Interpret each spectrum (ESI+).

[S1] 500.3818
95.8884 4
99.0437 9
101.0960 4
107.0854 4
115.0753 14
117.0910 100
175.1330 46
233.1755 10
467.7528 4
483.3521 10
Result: Likely PPG (8), CC(O)COC(C)COC(C)COC(C)COC(C)COC(C)COC(C)COC(C)CO (C24H50O9, [M+NH4]+). Likely class: Organooxygen compounds. Confidence 0.76. Elutes at 260 s.
Candidates for C24H50O9 [M+NH4]+, with the chance of each: PPG (8), CC(O)COC(C)COC(C)COC(C)COC(C)COC(C)COC(C)COC(C)CO 76%; OCCCOCCCOCCCOCCCOCCCOCCCOCCCOCCCO 5%; CC(O)COC(C)COC(C)COC(C)COCC(C)OCC(C)OCC(C)OCC(C)O 4%; something else 15%
Assigned peaks: 99.0437: C5H7O2+; 101.0960: C6H13O+; 107.0854: C8H11+; 115.0753: C6H11O2+; 117.0910: C6H13O2+; 175.1330: C9H19O3+; 233.1755: C12H25O4+; 483.3521: C24H51O9+ (NH3 lost)

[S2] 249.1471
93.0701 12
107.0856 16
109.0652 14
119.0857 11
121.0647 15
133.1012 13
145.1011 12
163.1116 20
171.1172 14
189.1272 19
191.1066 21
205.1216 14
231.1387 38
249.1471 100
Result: Tentative composition C13H22NaO3+. This ion alone may not settle the call. Confidence 0.80. Elutes at 269 s.
Assigned peaks: 93.0701: C7H9+; 107.0856: C8H11+; 109.0652: C7H9O+; 119.0857: C9H11+; 121.0647: C8H9O+; 133.1012: C10H13+; 145.1011: C11H13+; 163.1116: C11H15O+ (C2H7NaO2 lost); 171.1172: C13H15+ (H7NaO3 lost); 189.1272: C13H17O+ (H5NaO2 lost); 249.1471: C13H22NaO3+ precursor

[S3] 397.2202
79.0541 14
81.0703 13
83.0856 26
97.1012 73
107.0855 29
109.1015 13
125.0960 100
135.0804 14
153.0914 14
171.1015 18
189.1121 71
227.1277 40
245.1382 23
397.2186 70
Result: By mass alone: 171.1015 C9H15O3+, 153.0914 C9H13O2+, 135.0804 C9H11O+, 125.0960 C8H13O+, 109.1015 C8H13+, 107.0855 C8H11+, 97.1012 C7H13+, 83.0856 C6H11+, 81.0703 C6H9+, 79.0541 C6H7+. No formula scored well. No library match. Elutes at 261 s.

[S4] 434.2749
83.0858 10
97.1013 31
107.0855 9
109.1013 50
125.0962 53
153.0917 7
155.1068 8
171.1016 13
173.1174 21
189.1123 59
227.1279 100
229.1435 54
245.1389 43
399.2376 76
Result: Likely formula C21H36O8 ([M+NH4]+, ion C21H40NO8+). Confidence 0.98. Elutes at 278 s.
Assigned peaks: 83.0858: C6H11+; 97.1013: C7H13+; 107.0855: C8H11+; 109.1013: C8H13+; 125.0962: C8H13O+; 153.0917: C9H13O2+; 155.1068: C9H15O2+; 171.1016: C9H15O3+; 173.1174: C9H17O3+; 189.1123: C9H17O4+; 227.1279: C12H19O4+; 229.1435: C12H21O4+; 245.1389: C12H21O5+; 399.2376: C21H35O7+ (H2O + NH3 lost)

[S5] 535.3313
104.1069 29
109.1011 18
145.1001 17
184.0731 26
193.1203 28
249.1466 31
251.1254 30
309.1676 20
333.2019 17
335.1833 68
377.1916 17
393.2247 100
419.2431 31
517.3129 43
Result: By mass alone: 109.1011 C8H13+, 104.1069 C5H14NO+. Often a marker: 104.1069 (choline); isomers are possible. No formula scored well. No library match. Elutes at 290 s.

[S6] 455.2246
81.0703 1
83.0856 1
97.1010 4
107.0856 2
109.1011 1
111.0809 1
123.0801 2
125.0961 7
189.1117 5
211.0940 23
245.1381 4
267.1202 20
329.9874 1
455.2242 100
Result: Tentative composition C21H36NaO9+. Elutes at 258 s.
Assigned peaks: 81.0703: C6H9+; 83.0856: C6H11+; 97.1010: C7H13+; 107.0856: C8H11+; 109.1011: C8H13+; 111.0809: C7H11O+; 123.0801: C8H11O+; 125.0961: C8H13O+; 189.1117: C9H17O4+; 211.0940: C9H16NaO4+; 245.1381: C12H21O5+; 267.1202: C12H20NaO5+; 455.2242: C21H36NaO9+ precursor

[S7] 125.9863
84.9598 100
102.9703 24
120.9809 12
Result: Probably not a sample metabolite as such: calcium adduct ion, CaC3H4NO2+. Confidence 0.65. Elutes at 266 s.

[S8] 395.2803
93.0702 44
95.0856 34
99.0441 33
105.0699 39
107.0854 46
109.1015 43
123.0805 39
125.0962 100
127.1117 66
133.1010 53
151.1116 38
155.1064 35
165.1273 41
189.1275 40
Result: Tentative formulas, best first: C23H39O5+ 0.75; C24H35N4O+ 0.25. Assuming C23H39O5+: peaks explained: 189.1275 C13H17O+, 165.1273 C11H17O+, 155.1064 C9H15O2+, 151.1116 C10H15O+, 133.1010 C10H13+, 127.1117 C8H15O+, 125.0962 C8H13O+, 123.0805 C8H11O+, 109.1015 C8H13+, 107.0854 C8H11+, 105.0699 C8H9+, 99.0441 C5H7O2+, 95.0856 C7H11+, 93.0702 C7H9+. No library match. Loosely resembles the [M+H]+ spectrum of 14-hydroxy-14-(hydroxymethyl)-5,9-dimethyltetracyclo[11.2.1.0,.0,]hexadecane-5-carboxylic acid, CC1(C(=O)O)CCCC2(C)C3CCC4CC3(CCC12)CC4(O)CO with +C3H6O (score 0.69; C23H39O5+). Elutes at 274 s.

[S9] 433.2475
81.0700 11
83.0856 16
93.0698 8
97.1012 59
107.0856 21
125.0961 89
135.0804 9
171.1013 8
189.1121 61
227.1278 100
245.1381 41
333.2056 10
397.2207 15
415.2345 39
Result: Probably not a sample metabolite as such: magnesium adduct ion, MgC18H39N3O5S+. Confidence 0.54. Elutes at 261 s.

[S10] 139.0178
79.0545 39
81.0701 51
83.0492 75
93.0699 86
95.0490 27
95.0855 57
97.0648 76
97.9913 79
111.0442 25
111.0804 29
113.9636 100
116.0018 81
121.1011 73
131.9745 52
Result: Likely inorganic or metal-containing ion. This scan alone may not settle the call. Confidence 0.78. Elutes at 272 s.

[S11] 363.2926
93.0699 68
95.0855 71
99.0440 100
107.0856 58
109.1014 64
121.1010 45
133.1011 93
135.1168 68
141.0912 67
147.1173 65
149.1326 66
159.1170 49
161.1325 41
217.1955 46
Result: Tentative formulas, best first: C20H43O3S+ 0.50. Top candidate: [M+H]+ of C20H42O3S. Assuming C20H43O3S+: peaks explained: 161.1325 C12H17+, 149.1326 C11H17+, 147.1173 C11H15+, 141.0912 C8H13O2+, 135.1168 C10H15+, 133.1011 C10H13+, 121.1010 C9H13+, 109.1014 C8H13+, 107.0856 C8H11+, 99.0440 C5H7O2+, 95.0855 C7H11+, 93.0699 C7H9+. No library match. Elutes at 270 s.

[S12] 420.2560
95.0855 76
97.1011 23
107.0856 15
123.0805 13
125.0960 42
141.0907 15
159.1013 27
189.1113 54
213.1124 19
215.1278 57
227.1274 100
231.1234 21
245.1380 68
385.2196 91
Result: Neutral losses: H2O + NH3 to 385.2196. Tentative formulas, best first: C18H39NNaO8+ 0.84. Top candidate: [M+Na]+ of C18H39NO8. Assuming C18H39NNaO8+: fragments: 231.1234 C11H19O5+, 227.1274 C12H19O4+, 215.1278 C11H19O4+, 213.1124 C11H17O4+, 189.1113 C9H17O4+, 159.1013 C8H15O3+, 141.0907 C8H13O2+, 125.0960 C8H13O+, 123.0805 C8H11O+, 107.0856 C8H11+, 97.1011 C7H13+, 95.0855 C7H11+. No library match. Elutes at 260 s.

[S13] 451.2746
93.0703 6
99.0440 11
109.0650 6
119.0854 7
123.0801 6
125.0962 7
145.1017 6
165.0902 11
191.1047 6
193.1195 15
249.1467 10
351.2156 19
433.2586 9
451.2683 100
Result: Tentative composition C21H40NO9+. Elutes at 263 s.

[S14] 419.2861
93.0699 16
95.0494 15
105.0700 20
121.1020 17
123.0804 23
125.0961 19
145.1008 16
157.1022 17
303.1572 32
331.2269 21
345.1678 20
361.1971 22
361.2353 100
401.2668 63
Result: By mass alone: 145.1008 C11H13+, 125.0961 C8H13O+, 123.0804 C8H11O+, 105.0700 C8H9+, 95.0494 C6H7O+, 93.0699 C7H9+. No formula scored well. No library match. Elutes at 282 s.

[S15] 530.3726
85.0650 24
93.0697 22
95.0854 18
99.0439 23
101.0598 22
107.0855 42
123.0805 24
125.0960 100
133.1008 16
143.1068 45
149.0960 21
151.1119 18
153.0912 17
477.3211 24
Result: By mass alone: 153.0912 C9H13O2+, 151.1119 C10H15O+, 149.0960 C10H13O+, 143.1068 C8H15O2+, 133.1008 C10H13+, 125.0960 C8H13O+, 123.0805 C8H11O+, 107.0855 C8H11+, 101.0598 C5H9O2+, 99.0439 C5H7O2+, 95.0854 C7H11+, 93.0697 C7H9+, 85.0650 C5H9O+. No formula scored well. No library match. Elutes at 279 s.

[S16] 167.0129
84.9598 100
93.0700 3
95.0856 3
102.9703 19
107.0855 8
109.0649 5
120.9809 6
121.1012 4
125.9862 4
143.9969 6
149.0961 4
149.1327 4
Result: Probably not a sample metabolite as such: calcium adduct ion, CaC5H7N2O2+. Confidence 0.76. Elutes at 255 s.

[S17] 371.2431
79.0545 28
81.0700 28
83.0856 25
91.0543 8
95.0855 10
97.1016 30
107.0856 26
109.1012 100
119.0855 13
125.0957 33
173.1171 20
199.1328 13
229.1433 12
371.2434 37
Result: Tentative composition C20H35O6+. This ion alone may not settle the call. Confidence 0.89. Elutes at 265 s.
Assigned peaks: 79.0545: C6H7+; 81.0700: C6H9+; 83.0856: C6H11+; 91.0543: C7H7+; 95.0855: C7H11+; 97.1016: C7H13+; 107.0856: C8H11+; 109.1012: C8H13+; 119.0855: C9H11+; 125.0957: C8H13O+; 173.1171: C9H17O3+; 199.1328: C11H19O3+; 229.1433: C12H21O4+; 371.2434: C20H35O6+ precursor

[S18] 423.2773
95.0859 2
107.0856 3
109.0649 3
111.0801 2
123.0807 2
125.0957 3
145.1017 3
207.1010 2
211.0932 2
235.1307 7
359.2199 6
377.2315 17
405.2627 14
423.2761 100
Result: By mass alone: 145.1017 C11H13+, 125.0957 C8H13O+, 123.0807 C8H11O+, 111.0801 C7H11O+, 109.0649 C7H9O+, 107.0856 C8H11+, 95.0859 C7H11+. No formula scored well. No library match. Elutes at 265 s.

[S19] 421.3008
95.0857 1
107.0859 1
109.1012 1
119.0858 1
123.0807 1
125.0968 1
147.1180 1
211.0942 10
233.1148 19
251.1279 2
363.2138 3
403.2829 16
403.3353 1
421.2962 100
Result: By mass alone: 123.0807 C8H11O+, 119.0858 C9H11+, 107.0859 C8H11+, 95.0857 C7H11+. No formula scored well. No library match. Elutes at 275 s.

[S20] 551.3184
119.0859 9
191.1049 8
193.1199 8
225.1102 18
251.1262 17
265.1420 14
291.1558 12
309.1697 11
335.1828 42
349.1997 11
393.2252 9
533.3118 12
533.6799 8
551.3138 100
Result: By mass alone: 119.0859 C9H11+. No formula scored well. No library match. Elutes at 269 s.

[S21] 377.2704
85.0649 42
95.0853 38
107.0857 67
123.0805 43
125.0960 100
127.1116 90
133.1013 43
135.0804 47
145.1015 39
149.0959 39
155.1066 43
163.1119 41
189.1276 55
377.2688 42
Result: By mass alone: 163.1119 C11H15O+, 155.1066 C9H15O2+, 149.0959 C10H13O+, 145.1015 C11H13+, 135.0804 C9H11O+, 133.1013 C10H13+, 127.1116 C8H15O+, 125.0960 C8H13O+, 123.0805 C8H11O+, 107.0857 C8H11+, 95.0853 C7H11+, 85.0649 C5H9O+. No formula scored well. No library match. Elutes at 272 s.

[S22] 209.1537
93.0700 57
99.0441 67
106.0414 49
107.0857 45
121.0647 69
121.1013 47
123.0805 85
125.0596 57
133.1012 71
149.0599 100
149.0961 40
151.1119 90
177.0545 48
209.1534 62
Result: Likely formula C13H20O2 ([M+H]+, ion C13H21O2+). Confidence 0.90. Elutes at 253 s.
Candidates for C13H20O2 [M+H]+, with the chance of each: hydroxy-beta-ionone, CC(=O)C=CC1=C(C)CC(O)CC1(C)C 6%; CC(=O)C=CC12OC1(C)CCCC2(C)C 4%; something else 90%
Assigned peaks: 93.0700: C7H9+; 99.0441: C5H7O2+; 106.0414: C7H6O+•; 107.0857: C8H11+; 121.0647: C8H9O+ (C5H12O lost); 121.1013: C9H13+ (C4H8O2 lost); 123.0805: C8H11O+ (C5H10O lost); 125.0596: C7H9O2+ (C6H12 lost); 133.1012: C10H13+ (C3H8O2 lost); 149.0961: C10H13O+ (C3H8O lost); 151.1119: C10H15O+ (C3H6O lost); 209.1534: C13H21O2+ precursor

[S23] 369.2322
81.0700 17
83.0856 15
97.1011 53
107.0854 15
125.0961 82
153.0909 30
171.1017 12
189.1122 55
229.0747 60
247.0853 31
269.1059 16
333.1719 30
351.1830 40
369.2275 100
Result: By mass alone: 125.0961 C8H13O+, 107.0854 C8H11+, 97.1011 C7H13+, 83.0856 C6H11+, 81.0700 C6H9+. No formula scored well. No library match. Elutes at 251 s.

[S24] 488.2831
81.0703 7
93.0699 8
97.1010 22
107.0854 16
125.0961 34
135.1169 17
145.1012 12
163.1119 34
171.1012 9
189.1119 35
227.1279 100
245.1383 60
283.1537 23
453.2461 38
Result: Neutral losses: H2O + NH3 to 453.2461. By mass alone: 171.1012 C9H15O3+, 163.1119 C11H15O+, 145.1012 C11H13+, 135.1169 C10H15+, 125.0961 C8H13O+, 107.0854 C8H11+, 97.1010 C7H13+, 93.0699 C7H9+, 81.0703 C6H9+. No formula scored well. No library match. Elutes at 281 s.

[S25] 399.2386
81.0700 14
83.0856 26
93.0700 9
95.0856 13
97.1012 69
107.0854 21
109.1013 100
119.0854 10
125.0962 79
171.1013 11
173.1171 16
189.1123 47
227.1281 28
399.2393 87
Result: Likely formula C21H34O7 ([M+H]+, ion C21H35O7+). Confidence 0.74. Elutes at 277 s.
Assigned peaks: 81.0700: C6H9+; 83.0856: C6H11+; 93.0700: C7H9+; 95.0856: C7H11+; 97.1012: C7H13+; 107.0854: C8H11+; 109.1013: C8H13+; 119.0854: C9H11+; 125.0962: C8H13O+; 171.1013: C9H15O3+; 173.1171: C9H17O3+; 189.1123: C9H17O4+; 227.1281: C12H19O4+; 399.2393: C21H35O7+ precursor

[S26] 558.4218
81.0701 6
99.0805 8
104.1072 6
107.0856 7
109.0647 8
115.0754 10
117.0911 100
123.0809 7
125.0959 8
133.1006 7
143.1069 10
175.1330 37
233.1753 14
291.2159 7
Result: Likely PPG (9), CC(O)COC(C)COC(C)COC(C)COC(C)COC(C)COC(C)COC(C)COC(C)CO (C27H56O10, [M+NH4]+). Confidence 0.80. Elutes at 278 s.
Candidates for C27H56O10 [M+NH4]+, with the chance of each: PPG (9), CC(O)COC(C)COC(C)COC(C)COC(C)COC(C)COC(C)COC(C)COC(C)CO 80%; something else 20%
Assigned peaks: 81.0701: C6H9+; 99.0805: C6H11O+; 107.0856: C8H11+; 109.0647: C7H9O+; 115.0754: C6H11O2+; 117.0911: C6H13O2+; 123.0809: C8H11O+; 125.0959: C8H13O+; 133.1006: C10H13+; 143.1069: C8H15O2+; 175.1330: C9H19O3+; 233.1753: C12H25O4+; 291.2159: C15H31O5+

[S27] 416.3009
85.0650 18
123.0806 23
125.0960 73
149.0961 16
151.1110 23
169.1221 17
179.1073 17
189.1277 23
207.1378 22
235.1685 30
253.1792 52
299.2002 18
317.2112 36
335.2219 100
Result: Tentative formulas, best first: C22H42NO6+ 0.58. Assuming C22H42NO6+: fragment formulas: 335.2219 C20H31O4+, 317.2112 C20H29O3+, 299.2002 C20H27O2+, 253.1792 C15H25O3+, 207.1378 C13H19O2+, 189.1277 C13H17O+, 179.1073 C11H15O2+, 169.1221 C10H17O2+, 151.1110 C10H15O+, 149.0961 C10H13O+, 125.0960 C8H13O+, 123.0806 C8H11O+, 85.0650 C5H9O+. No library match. Elutes at 288 s.

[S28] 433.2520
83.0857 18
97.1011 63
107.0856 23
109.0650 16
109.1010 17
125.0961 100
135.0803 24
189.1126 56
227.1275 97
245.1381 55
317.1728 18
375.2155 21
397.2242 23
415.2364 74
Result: By mass alone: 135.0803 C9H11O+, 125.0961 C8H13O+, 109.1010 C8H13+, 109.0650 C7H9O+, 107.0856 C8H11+, 97.1011 C7H13+, 83.0857 C6H11+. No formula scored well. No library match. Elutes at 262 s.

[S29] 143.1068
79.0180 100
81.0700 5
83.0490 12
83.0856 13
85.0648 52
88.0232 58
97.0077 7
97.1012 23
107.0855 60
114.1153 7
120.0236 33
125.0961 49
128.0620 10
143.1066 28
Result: Likely formula C8H14O2 ([M+H]+, ion C8H15O2+). Confidence 0.90. Elutes at 256 s.
Candidates for C8H14O2 [M+H]+, with the chance of each: octane-2,7-dione, CC(=O)CCCCC(C)=O 8%; 3-methylheptane-2,6-dione, CC(=O)CCC(C)C(C)=O 4%; 2-methyl-6-oxoheptanal, CC(=O)CCCC(C)C=O 3%; something else 85%
Assigned peaks: 81.0700: C6H9+ (C2H6O2 lost); 83.0490: C5H7O+ (C3H8O lost); 83.0856: C6H11+ (C2H4O2 lost); 85.0648: C5H9O+ (C3H6O lost); 97.1012: C7H13+ (CH2O2 lost); 107.0855: C8H11+ (2 H2O lost); 125.0961: C8H13O+ (H2O lost); 143.1066: C8H15O2+ precursor

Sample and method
Study organism: Homo sapiens
Instrument: Q Exactive
Study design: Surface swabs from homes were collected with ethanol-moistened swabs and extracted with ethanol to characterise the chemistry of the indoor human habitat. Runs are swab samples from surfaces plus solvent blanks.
Material: surface swab
Extract: ethanol
Setting: house
Dataset: Homechem LCMS data
MassIVE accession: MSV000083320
